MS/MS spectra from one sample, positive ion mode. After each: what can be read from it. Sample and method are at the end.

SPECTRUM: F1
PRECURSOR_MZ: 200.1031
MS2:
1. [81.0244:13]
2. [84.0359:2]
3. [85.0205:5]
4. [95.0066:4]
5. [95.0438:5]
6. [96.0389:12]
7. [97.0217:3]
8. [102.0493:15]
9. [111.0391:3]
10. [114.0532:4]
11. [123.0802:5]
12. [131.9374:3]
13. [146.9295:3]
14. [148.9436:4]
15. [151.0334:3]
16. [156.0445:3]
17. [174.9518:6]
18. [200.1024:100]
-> Fragments with one fitting formula: 123.0802 C8H11O+. It comes off at 0.9 min.

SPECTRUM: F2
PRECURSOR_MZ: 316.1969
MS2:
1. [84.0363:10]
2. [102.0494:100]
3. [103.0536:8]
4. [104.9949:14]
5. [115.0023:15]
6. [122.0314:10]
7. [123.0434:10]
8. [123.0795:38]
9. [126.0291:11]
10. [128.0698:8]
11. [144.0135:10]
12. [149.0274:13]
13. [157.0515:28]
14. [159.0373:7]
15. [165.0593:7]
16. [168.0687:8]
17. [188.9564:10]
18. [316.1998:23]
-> Fragments with one fitting formula: 115.0023 C4H3O4+. It comes off at 0.9 min.

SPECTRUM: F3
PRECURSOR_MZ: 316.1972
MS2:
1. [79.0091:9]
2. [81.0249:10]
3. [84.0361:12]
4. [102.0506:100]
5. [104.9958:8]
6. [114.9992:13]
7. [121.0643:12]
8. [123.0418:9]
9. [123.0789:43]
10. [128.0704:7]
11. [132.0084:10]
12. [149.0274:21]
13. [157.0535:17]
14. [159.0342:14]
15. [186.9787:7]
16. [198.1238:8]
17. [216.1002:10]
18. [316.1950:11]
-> Unknown. It comes off at 0.9 min.

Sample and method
Species: Pseudo-nitzschia multistriata
Acquired on: impact HD
Study design: and exo-metabolomes of different Pseudo-nitzschia multistriata diatom strains were profiled by LC-MS/MS. Cell pellets (endometabolome) and culture medium extracts (exometabolome) from many strains were analysed, together with medium blanks and QC runs.
Extract: methanol; C18 solid phase extraction
Material: culture supernatant (exometabolome)
Project: Pseudo-nitzschia multistriata
MassIVE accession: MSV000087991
